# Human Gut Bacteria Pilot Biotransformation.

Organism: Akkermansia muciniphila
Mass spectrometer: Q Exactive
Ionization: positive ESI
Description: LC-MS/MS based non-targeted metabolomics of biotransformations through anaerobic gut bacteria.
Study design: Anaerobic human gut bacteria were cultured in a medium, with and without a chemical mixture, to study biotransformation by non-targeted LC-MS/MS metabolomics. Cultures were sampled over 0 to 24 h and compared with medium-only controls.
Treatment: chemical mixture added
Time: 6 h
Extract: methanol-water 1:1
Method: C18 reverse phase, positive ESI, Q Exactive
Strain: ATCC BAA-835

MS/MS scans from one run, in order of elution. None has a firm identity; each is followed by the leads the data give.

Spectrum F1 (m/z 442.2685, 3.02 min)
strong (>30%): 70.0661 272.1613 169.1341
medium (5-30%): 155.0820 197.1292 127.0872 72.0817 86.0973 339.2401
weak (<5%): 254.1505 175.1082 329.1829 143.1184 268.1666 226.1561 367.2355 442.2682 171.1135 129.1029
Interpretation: Tentatively CCC(C)C(N)C(=O)N1CCCC1C(=O)NCC(=O)NC(C(=O)NCC(=O)O)C(C)C or a related isomer (C20H35N5O6, [M+H]+).
Annotated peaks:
- 442.2682 = C20H36N5O6+ precursor
- 339.2401 = C17H31N4O3+
- 329.1829 = C14H25N4O5+
- 272.1613 = C12H22N3O4+
- 254.1505 = C12H20N3O3+
- 197.1292 = C10H17N2O2+
- 175.1082 = C7H15N2O3+
- 169.1341 = C9H17N2O+
- 155.0820 = C7H11N2O2+
- 127.0872 = C6H11N2O+
- 86.0973 = C5H12N+
- 72.0817 = C4H10N+
- 70.0661 = C4H8N+

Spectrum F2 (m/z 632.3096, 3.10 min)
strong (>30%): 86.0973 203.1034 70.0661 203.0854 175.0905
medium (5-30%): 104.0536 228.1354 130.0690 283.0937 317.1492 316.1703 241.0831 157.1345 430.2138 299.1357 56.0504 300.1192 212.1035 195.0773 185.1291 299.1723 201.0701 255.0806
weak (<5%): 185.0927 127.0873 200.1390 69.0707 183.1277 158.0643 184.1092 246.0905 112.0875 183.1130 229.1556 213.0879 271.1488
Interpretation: C26H46N7O9S+; most likely C26H45N7O9S as [M+H]+. No structure assigned. A better scan would help confirm this.
Annotated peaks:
- 228.1354 = C10H18N3O3+
- 212.1035 = C9H14N3O3+
- 195.0773 = C9H11N2O3+
- 185.1291 = C9H17N2O2+
- 185.0927 = C8H13N2O3+
- 184.1092 = C8H14N3O2+
- 175.0905 = C7H15N2OS+
- 158.0643 = C7H12NOS+
- 157.1345 = C8H17N2O+
- 130.0690 = C6H12NS+
- 127.0873 = C6H11N2O+
- 104.0536 = C4H10NS+
- 86.0973 = C5H12N+
- 70.0661 = C4H8N+
- 69.0707 = C5H9+
- 56.0504 = C3H6N+

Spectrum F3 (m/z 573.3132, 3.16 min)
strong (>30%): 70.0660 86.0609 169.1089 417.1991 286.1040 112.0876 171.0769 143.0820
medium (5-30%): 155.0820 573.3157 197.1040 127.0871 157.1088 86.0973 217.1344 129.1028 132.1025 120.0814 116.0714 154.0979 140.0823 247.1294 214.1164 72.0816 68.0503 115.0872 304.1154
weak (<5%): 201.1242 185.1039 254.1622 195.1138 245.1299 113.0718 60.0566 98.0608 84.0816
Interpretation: Tentatively NC(N)=NCCCC(N)C(=O)NCC(=O)N1CCCC1C(=O)NC(Cc1ccccc1)C(=O)N1CCCC1C(=O)O or a related isomer (C27H40N8O6, [M+H]+).
Candidates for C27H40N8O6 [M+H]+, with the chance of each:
- NC(N)=NCCCC(N)C(=O)NCC(=O)N1CCCC1C(=O)NC(Cc1ccccc1)C(=O)N1CCCC1C(=O)O: 0.42
- something else: 0.58
Annotated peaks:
- 573.3157 = C27H41N8O6+ precursor
- 417.1991 = C18H25N8O4+
- 245.1299 = C14H17N2O2+
- 217.1344 = C13H17N2O+
- 201.1242 = C9H17N2O3+
- 195.1138 = C10H15N2O2+
- 185.1039 = C7H13N4O2+
- 171.0769 = C7H11N2O3+
- 169.1089 = C7H13N4O+
- 157.1088 = C6H13N4O+
- 155.0820 = C7H11N2O2+
- 154.0979 = C7H12N3O+
- 143.0820 = C6H11N2O2+
- 140.0823 = C6H10N3O+
- 132.1025 = C6H14NO2+
- 129.1028 = C6H13N2O+
- 127.0871 = C6H11N2O+
- 120.0814 = C8H10N+
- 116.0714 = C5H10NO2+
- 115.0872 = C5H11N2O+
- 112.0876 = C5H10N3+
- 86.0973 = C5H12N+
- 86.0609 = C4H8NO+
- 72.0816 = C4H10N+
- 70.0660 = C4H8N+
- 68.0503 = C4H6N+

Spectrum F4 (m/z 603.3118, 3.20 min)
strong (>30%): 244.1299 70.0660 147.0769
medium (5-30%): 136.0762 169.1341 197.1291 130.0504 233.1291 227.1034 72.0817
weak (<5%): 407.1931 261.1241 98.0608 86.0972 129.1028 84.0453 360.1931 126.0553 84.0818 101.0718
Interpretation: Likely CC(C)C(N)C(=O)N1CCCC1C(=O)NC(Cc1ccc(O)cc1)C(=O)N1CCCC1C(=O)NC(CCC(N)=O)C(=O)O or a close isomer (C29H42N6O8, [M+H]+).
Candidates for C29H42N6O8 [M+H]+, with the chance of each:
- CC(C)C(N)C(=O)N1CCCC1C(=O)NC(Cc1ccc(O)cc1)C(=O)N1CCCC1C(=O)NC(CCC(N)=O)C(=O)O: 0.78
- something else: 0.22
Annotated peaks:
- 244.1299 = C10H18N3O4+
- 233.1291 = C13H17N2O2+
- 197.1291 = C10H17N2O2+
- 169.1341 = C9H17N2O+
- 147.0769 = C5H11N2O3+
- 136.0762 = C8H10NO+
- 130.0504 = C5H8NO3+
- 72.0817 = C4H10N+
- 70.0660 = C4H8N+

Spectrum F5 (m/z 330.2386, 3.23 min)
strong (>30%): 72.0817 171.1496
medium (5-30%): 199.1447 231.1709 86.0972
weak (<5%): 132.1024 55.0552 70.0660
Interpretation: C16H32N3O4+; most likely C16H31N3O4 as [M+H]+. No structure assigned.
Candidates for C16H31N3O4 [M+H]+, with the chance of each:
- Val-Val-Leu, CC(C)CC(NC(=O)C(NC(=O)C(N)C(C)C)C(C)C)C(=O)O: 0.29
- Val-Val-Ile, CCC(C)C(NC(=O)C(NC(=O)C(N)C(C)C)C(C)C)C(=O)O: 0.18
- something else: 0.53
Annotated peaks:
- 231.1709 = C11H23N2O3+ (loss of C5H9NO)
- 199.1447 = C10H19N2O2+
- 171.1496 = C9H19N2O+
- 86.0972 = C5H12N+
- 72.0817 = C4H10N+

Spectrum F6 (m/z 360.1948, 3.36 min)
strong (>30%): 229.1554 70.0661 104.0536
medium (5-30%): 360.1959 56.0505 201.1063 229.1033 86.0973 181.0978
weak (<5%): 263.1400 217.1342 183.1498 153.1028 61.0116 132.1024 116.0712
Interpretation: C16H30N3O4S+; most likely C16H29N3O4S as [M+H]+. No structure assigned.
Candidates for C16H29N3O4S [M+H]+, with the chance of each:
- Met-Pro-Leu, CSCCC(N)C(=O)N1CCCC1C(=O)NC(CC(C)C)C(=O)O: 0.20
- Met-Pro-Ile, CCC(C)C(NC(=O)C1CCCN1C(=O)C(N)CCSC)C(=O)O: 0.17
- something else: 0.63
Annotated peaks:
- 360.1959 = C16H30N3O4S+ precursor
- 263.1400 = C14H19N2O3+ (loss of C2H11NOS)
- 229.1554 = C11H21N2O3+
- 217.1342 = C13H17N2O+
- 201.1063 = C9H17N2OS+
- 181.0978 = C9H13N2O2+
- 104.0536 = C4H10NS+
- 86.0973 = C5H12N+
- 70.0661 = C4H8N+
- 56.0505 = C3H6N+

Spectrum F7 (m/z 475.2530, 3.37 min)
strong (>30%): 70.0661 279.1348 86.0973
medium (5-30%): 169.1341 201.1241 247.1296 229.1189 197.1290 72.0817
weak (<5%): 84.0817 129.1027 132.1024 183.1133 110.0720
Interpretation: C24H35N4O6+; most likely C24H34N4O6 as [M+H]+. No structure assigned. A better scan would help confirm this.
Candidates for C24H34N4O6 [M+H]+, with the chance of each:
- CC(C)C(N)C(=O)N1CCCC1C(=O)NC(Cc1ccc(O)cc1)C(=O)N1CCCC1C(=O)O (in silico): 0.18
- something else: 0.82
Annotated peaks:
- 279.1348 = C14H19N2O4+
- 247.1296 = C10H19N2O5+
- 229.1189 = C10H17N2O4+
- 201.1241 = C9H17N2O3+
- 197.1290 = C10H17N2O2+
- 169.1341 = C9H17N2O+
- 86.0973 = C5H12N+
- 72.0817 = C4H10N+
- 70.0661 = C4H8N+

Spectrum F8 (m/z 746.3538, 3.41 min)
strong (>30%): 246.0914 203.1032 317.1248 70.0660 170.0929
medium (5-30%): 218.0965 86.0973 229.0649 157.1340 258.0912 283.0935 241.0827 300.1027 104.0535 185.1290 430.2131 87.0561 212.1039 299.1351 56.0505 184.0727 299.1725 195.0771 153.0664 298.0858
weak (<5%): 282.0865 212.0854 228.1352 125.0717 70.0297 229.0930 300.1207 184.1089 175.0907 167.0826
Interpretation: C30H52N9O11S+; most likely C30H51N9O11S as [M+H]+. No structure assigned.
Candidates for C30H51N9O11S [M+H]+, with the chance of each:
- CSCCC(NC(=O)C(N)CC(N)=O)C(=O)NC(C)C(=O)NC(CC(C)C)C(=O)NC(CC(N)=O)C(=O)N1CCCC1C(=O)NC(CO)C(=O)O (in silico): 0.13
- something else: 0.87
Annotated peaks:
- 203.1032 = C8H15N2O4+
- 185.1290 = C9H17N2O2+
- 184.0727 = C7H10N3O3+
- 170.0929 = C7H12N3O2+
- 157.1340 = C8H17N2O+
- 153.0664 = C7H9N2O2+
- 104.0535 = C4H10NS+
- 87.0561 = C3H7N2O+
- 86.0973 = C5H12N+
- 70.0660 = C4H8N+
- 56.0505 = C3H6N+

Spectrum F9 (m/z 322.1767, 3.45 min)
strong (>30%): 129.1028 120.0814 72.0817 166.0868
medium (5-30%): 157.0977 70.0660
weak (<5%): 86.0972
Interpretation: Tentatively Val-Gly-Phe, CC(C)C(N)C(=O)NCC(=O)NC(Cc1ccccc1)C(=O)O or a related isomer (C16H23N3O4, [M+H]+).
Candidates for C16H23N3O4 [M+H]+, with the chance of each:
- Val-Gly-Phe, CC(C)C(N)C(=O)NCC(=O)NC(Cc1ccccc1)C(=O)O: 0.68
- something else: 0.32
Annotated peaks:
- 166.0868 = C9H12NO2+
- 157.0977 = C7H13N2O2+
- 129.1028 = C6H13N2O+
- 120.0814 = C8H10N+
- 72.0817 = C4H10N+
- 70.0660 = C4H8N+

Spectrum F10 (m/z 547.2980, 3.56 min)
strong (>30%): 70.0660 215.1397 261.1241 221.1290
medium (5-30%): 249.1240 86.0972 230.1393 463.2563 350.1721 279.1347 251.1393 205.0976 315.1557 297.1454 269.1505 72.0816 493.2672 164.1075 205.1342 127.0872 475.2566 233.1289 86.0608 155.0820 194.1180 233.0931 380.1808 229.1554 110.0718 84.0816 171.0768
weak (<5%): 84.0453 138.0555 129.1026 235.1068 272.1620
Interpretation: Low-mass fragments fit 86.0972 C5H12N+, 86.0608 C4H8NO+, 84.0816 C5H10N+, 72.0816 C4H10N+, 70.0660 C4H8N+.

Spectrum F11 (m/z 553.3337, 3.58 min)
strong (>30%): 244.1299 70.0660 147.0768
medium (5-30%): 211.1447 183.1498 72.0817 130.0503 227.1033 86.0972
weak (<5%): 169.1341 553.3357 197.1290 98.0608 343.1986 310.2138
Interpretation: Tentatively CC(C)CC(N)C(=O)N1CCCC1C(=O)NC(C(=O)N1CCCC1C(=O)NC(CCC(N)=O)C(=O)O)C(C)C or a related isomer (C26H44N6O7, [M+H]+).
Candidates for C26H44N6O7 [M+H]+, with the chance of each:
- CC(C)CC(N)C(=O)N1CCCC1C(=O)NC(C(=O)N1CCCC1C(=O)NC(CCC(N)=O)C(=O)O)C(C)C: 0.55
- something else: 0.45
Annotated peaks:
- 553.3357 = C26H45N6O7+ precursor
- 244.1299 = C10H18N3O4+
- 211.1447 = C11H19N2O2+
- 183.1498 = C10H19N2O+
- 147.0768 = C5H11N2O3+
- 130.0503 = C5H8NO3+
- 86.0972 = C5H12N+
- 72.0817 = C4H10N+
- 70.0660 = C4H8N+

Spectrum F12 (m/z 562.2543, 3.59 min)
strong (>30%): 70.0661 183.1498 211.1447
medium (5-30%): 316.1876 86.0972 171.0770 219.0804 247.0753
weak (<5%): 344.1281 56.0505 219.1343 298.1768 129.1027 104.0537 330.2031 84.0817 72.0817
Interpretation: C23H40N5O9S+; most likely C23H39N5O9S as [M+H]+. No structure assigned. Class: Polypeptides.
Candidates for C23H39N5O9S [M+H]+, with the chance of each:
- CSCCC(NC(=O)C(N)CC(=O)O)C(=O)N1CCCC1C(=O)NC(CC(C)C)C(=O)NC(CO)C(=O)O (in silico): 0.11
- something else: 0.89
Annotated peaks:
- 344.1281 = C14H22N3O5S+
- 211.1447 = C11H19N2O2+
- 183.1498 = C10H19N2O+
- 171.0770 = C7H11N2O3+
- 86.0972 = C5H12N+
- 70.0661 = C4H8N+

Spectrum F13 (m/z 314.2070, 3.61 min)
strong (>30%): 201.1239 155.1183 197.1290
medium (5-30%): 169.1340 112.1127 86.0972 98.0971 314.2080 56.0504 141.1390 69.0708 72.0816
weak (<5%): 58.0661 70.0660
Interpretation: C15H28N3O4+; most likely C15H27N3O4 as [M+H]+. No structure assigned.
Annotated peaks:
- 314.2080 = C15H28N3O4+ precursor
- 201.1239 = C9H17N2O3+
- 197.1290 = C10H17N2O2+
- 169.1340 = C9H17N2O+
- 155.1183 = C8H15N2O+
- 141.1390 = C8H17N2+
- 112.1127 = C7H14N+
- 98.0971 = C6H12N+
- 86.0972 = C5H12N+
- 72.0816 = C4H10N+
- 69.0708 = C5H9+
- 56.0504 = C3H6N+

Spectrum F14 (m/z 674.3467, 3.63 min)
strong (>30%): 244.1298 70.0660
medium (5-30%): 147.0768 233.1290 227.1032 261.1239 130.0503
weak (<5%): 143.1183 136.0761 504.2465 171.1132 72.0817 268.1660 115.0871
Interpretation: Tentatively CC(N)C(=O)NC(C(=O)N1CCCC1C(=O)NC(Cc1ccc(O)cc1)C(=O)N1CCCC1C(=O)NC(CCC(N)=O)C(=O)O)C(C)C or a related isomer (C32H47N7O9, [M+H]+).
Candidates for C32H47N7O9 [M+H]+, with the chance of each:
- CC(N)C(=O)NC(C(=O)N1CCCC1C(=O)NC(Cc1ccc(O)cc1)C(=O)N1CCCC1C(=O)NC(CCC(N)=O)C(=O)O)C(C)C: 0.56
- something else: 0.44
Annotated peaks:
- 261.1239 = C14H17N2O3+
- 233.1290 = C13H17N2O2+
- 147.0768 = C5H11N2O3+
- 143.1183 = C7H15N2O+
- 130.0503 = C5H8NO3+
- 70.0660 = C4H8N+

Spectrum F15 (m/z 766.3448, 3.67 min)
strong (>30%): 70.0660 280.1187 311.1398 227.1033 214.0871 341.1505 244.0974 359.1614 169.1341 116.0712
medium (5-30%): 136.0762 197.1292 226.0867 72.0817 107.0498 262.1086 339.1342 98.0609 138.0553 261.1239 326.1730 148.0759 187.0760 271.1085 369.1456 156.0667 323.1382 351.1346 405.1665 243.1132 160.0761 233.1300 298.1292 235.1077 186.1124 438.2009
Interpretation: C35H52N5O14+; most likely C35H51N5O14 as [M+H]+. No structure assigned.
Candidates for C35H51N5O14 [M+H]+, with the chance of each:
- CC(C)C(NC(=O)C1CCCN1C(=O)C(Cc1ccc(O)cc1)NCC(=O)C(O)C(O)C(O)CO)C(=O)NC(CCC(=O)O)C(=O)N1CCCC1C(=O)O (in silico): 0.19
- something else: 0.81
Annotated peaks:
- 369.1456 = C20H21N2O5+
- 359.1614 = C19H23N2O5+
- 341.1505 = C19H21N2O4+
- 339.1342 = C19H19N2O4+
- 326.1730 = C15H24N3O5+
- 311.1398 = C18H19N2O3+
- 271.1085 = C15H15N2O3+
- 261.1239 = C14H17N2O3+
- 244.0974 = C14H14NO3+
- 243.1132 = C14H15N2O2+
- 235.1077 = C12H15N2O3+
- 233.1300 = C13H17N2O2+
- 227.1033 = C10H15N2O4+
- 226.0867 = C14H12NO2+
- 214.0871 = C13H12NO2+
- 197.1292 = C10H17N2O2+
- 187.0760 = C12H11O2+
- 186.1124 = C9H16NO3+
- 169.1341 = C9H17N2O+
- 160.0761 = C10H10NO+
- 156.0667 = C7H10NO3+
- 148.0759 = C9H10NO+
- 138.0553 = C7H8NO2+
- 136.0762 = C8H10NO+
- 116.0712 = C5H10NO2+
- 107.0498 = C7H7O+
- 98.0609 = C5H8NO+
- 72.0817 = C4H10N+
- 70.0660 = C4H8N+
